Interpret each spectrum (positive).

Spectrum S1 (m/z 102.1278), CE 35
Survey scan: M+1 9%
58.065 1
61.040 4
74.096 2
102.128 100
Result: The ion is C6H16N+. Eluted at 384 s.

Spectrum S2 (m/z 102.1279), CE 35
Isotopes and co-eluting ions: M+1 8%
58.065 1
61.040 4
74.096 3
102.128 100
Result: Ion C6H16N+, likely [M+H]+ of C6H15N; structure open. Eluted at 385 s.

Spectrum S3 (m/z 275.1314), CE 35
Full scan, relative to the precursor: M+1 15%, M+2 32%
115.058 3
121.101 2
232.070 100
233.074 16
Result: The ion is C16H20ClN2+. This scan alone may not settle the call. Some main peaks are unassigned, so the spectrum may be mixed. Eluted at 386 s.

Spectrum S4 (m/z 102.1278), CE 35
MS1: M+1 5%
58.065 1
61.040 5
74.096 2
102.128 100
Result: The ion is C6H16N+. Eluted at 386 s.

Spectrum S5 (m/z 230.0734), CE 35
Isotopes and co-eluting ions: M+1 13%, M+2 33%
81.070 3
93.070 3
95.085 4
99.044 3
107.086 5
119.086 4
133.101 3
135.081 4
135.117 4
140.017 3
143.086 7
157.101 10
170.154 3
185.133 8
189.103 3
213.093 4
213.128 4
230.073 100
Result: The ion is C14H13ClN+. May be an in-source fragment. Eluted at 386 s.

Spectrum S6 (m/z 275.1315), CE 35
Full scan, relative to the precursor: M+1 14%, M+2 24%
81.070 2
95.086 4
119.086 2
133.101 4 C10H13+
147.117 2
170.060 68 C8H11ClN2+•
171.064 8
175.112 3
177.091 2
230.073 100 C14H13ClN+ loss of C2H7N
231.077 14
Result: [M+H]+ of C16H19ClN2, probably chlorpheniramine, CN(C)CCC(c1ccc(Cl)cc1)c1ccccn1. This scan alone may not settle the call. Eluted at 387 s.
Ranked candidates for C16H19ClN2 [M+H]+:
0.88 chlorpheniramine, CN(C)CCC(c1ccc(Cl)cc1)c1ccccn1
0.12 not listed

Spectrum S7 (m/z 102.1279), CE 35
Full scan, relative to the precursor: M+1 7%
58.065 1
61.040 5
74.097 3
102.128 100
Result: Ion C6H16N+, likely [M+H]+ of C6H15N; structure open. Eluted at 387 s.

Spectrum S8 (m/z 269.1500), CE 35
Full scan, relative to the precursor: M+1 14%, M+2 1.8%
81.070 14 C6H9+
83.061 9 C4H7N2+
84.045 16 C4H6NO+
85.029 51 C4H5O2+
95.086 44 C7H11+
96.089 37
101.071 14 C4H9N2O+
111.081 13 C7H11O+
123.081 49 C8H11O+
124.084 58
129.066 32 C5H9N2O2+
130.050 100 C5H8NO3+
130.069 20
131.053 53
141.111 19
147.077 60 C5H11N2O3+
148.080 40
213.112 12 C11H17O4+ loss of C2H4N2
Result: Ion formula probably C13H21N2O4+. Likely class: Carboxylic acids and derivatives. Eluted at 388 s.

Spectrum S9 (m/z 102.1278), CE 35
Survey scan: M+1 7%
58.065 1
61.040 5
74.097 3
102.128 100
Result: The ion is C6H16N+. Eluted at 388 s.

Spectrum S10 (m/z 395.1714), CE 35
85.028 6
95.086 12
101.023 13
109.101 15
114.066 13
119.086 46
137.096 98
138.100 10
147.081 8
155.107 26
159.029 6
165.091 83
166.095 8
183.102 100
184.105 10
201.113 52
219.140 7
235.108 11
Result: Low-mass fragments fit 165.091 C10H13O2+, 159.029 C6H7O5+, 155.107 C9H15O2+, 137.096 C9H13O+, 119.086 C9H11+, 114.066 C4H8N3O+, 109.101 C8H13+, 101.023 C4H5O3+, 95.086 C7H11+, 85.028 C4H5O2+. Ranked ion formulas (unconfirmed): C21H23N4O4+ 0.20. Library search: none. Eluted at 389 s.

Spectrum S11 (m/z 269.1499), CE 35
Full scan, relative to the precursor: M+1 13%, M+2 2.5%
60.081 7 C3H10N+
85.029 100 C4H5O2+
95.086 16 C7H11+
96.089 14
101.071 8 C4H9N2O+
111.081 18 C7H11O+
123.081 16 C8H11O+
124.084 18
129.066 13 C5H9N2O2+
129.091 6 C7H13O2+
130.050 37 C5H8NO3+
130.069 8
131.053 20
141.110 6
147.077 23 C5H11N2O3+
148.080 12
213.113 31 C11H17O4+ loss of C2H4N2
217.123 7
Result: Ion C13H21N2O4+, likely [M+H]+ of C13H20N2O4; structure open. Likely class: Carboxylic acids and derivatives. Eluted at 389 s.

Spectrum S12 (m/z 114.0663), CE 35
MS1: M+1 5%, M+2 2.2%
44.050 11 C2H6N+ loss of C2H2N2O
45.053 1
70.065 1
86.071 6 C3H8N3+ loss of CO
114.066 100 C4H8N3O+ precursor
Result: Ion C4H8N3O+, likely [M+H]+ of C4H7N3O; structure open. Eluted at 391 s.
Ranked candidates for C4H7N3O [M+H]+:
0.20 Creatinine, Cn1cc(O)nc1N
0.80 not listed

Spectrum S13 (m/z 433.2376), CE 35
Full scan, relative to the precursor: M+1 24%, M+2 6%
60.081 25 C3H10N+
85.028 100 C4H5O2+
109.101 10 C8H13+
111.081 8 C7H11O+
122.027 10 C3H8NO2S+
123.117 10 C9H15+
130.086 28 C6H12NO2+
139.076 12 C8H11O2+
144.102 24 C7H14NO2+
151.112 22 C10H15O+
161.133 7 C12H17+
169.122 15 C10H17O2+
181.087 9 C10H13O3+
246.050 10
253.144 59 C14H21O4+
254.147 10
298.201 7 C16H28NO4+
433.237 43 C20H37N2O6S+ precursor
Result: Ion C20H37N2O6S+, likely [M+H]+ of C20H36N2O6S; structure open. Eluted at 391 s.
Ranked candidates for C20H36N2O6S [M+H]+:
0.14 CCCCCC=CC(CC(=O)OC(CC(=O)[O-])C[N+](C)(C)C)SCC(N)C(=O)O (in silico)
0.03 CCCCCC=CC(CC(=O)OC(CCC(=O)[O-])[N+](C)(C)C)SCC(N)C(=O)O (in silico)
0.83 not listed

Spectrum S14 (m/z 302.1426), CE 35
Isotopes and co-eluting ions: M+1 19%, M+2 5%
85.028 6 C4H5O2+
107.086 6 C8H11+
115.039 5 C5H7O3+
119.086 100 C9H11+
120.089 11
133.101 5 C10H13+
135.117 6 C10H15+
143.086 10 C11H11+
157.101 12 C12H13+
161.096 11 C11H13O+
185.133 14
189.091 7 C12H13O2+
203.143 6 C14H19O+ loss of H5NO3S
207.102 5 C12H15O3+ loss of C2H9NOS
213.128 5
221.154 5 C14H21O2+ loss of H3NO2S
231.138 13
249.112 4
Result: Ion C14H24NO4S+, likely [M+NH4]+ of C14H20O4S; structure open. This scan alone may not settle the call. Eluted at 392 s.

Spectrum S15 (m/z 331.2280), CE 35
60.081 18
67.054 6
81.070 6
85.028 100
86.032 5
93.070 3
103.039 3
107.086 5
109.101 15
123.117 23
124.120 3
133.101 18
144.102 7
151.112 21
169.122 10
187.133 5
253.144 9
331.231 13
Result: Low-mass fragments fit 169.122 C10H17O2+, 151.112 C10H15O+, 133.101 C10H13+, 123.117 C9H15+, 109.101 C8H13+, 107.086 C8H11+, 85.028 C4H5O2+, 81.070 C6H9+, 67.054 C5H7+, 60.081 C3H10N+. Commonly read as 85.028 (the acylcarnitine marker), though other structures fit. Formula: undetermined. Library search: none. Eluted at 393 s.

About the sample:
Acquired on: Thermo Orbitrap Exploris 480
Run details: run type: pooled QC; sample source: Solvent Mixture; chromatography: Reversed phase; ACQUITY UPLC HSS C18 (100 x 2.1mm,1.8um); material: Urine
Dataset: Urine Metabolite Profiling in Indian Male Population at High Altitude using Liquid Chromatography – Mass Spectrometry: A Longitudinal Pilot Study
